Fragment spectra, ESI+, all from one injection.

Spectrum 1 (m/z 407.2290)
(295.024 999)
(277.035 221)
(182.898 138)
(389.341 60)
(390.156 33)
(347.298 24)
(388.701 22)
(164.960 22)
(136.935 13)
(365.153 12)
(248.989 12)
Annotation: Composition C20H39O4S2+; not identified further. A better scan would help confirm this. Some main peaks are unassigned, so the spectrum may be mixed. Retention 26.7 min.

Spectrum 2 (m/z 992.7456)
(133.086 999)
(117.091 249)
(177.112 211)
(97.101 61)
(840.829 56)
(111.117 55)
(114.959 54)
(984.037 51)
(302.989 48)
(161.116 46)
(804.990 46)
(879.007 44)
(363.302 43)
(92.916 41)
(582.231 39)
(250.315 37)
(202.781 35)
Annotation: By mass alone: 133.086 C6H13O3+, 117.091 C6H13O2+, 111.117 C8H15+, 97.101 C7H13+. Often a marker: 133.086 (polyethylene glycol unit); isomers are possible. Retention 27.1 min.

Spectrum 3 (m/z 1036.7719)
(133.086 999) [C6H13O3+]
(177.112 246) [C8H17O4+]
(117.091 235) [C6H13O2+]
(97.101 97) [C7H13+]
(131.070 87) [C6H11O3+]
(111.117 67) [C8H15+]
(175.096 47) [C8H15O4+]
(115.076 40)
(626.345 28)
(545.141 27)
(218.876 25)
(159.101 25)
(684.083 24)
(1034.578 24)
(202.013 23)
Annotation: Ion C52H110NO18+, likely [M+NH4]+ of C52H106O18; structure open. Estimated probability 0.78. Retention 26.8 min.
Chance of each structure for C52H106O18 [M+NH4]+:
  CCCCCCCCCCCCCCCCCCOCCOCCOCCOCCOCCOCCOCCOCCOCCOCCOCCOCCOCCOCCOCCOCCOCCO (0.48)
  not listed (0.52)

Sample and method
Organism: Homo sapiens
Instrument: LTQ Orbitrap Velos
Study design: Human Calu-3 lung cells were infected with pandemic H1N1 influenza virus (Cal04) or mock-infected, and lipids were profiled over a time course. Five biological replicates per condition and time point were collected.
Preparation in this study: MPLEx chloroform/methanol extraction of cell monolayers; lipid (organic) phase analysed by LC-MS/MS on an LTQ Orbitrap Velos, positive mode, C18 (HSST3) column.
Strain: Calu-3
Method: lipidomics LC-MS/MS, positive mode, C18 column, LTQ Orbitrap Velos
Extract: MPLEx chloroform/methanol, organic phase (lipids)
Material: cultured lung cells, lipid extract
Treatment: pandemic H1N1 influenza virus (Cal04)
Time: 0 h
Data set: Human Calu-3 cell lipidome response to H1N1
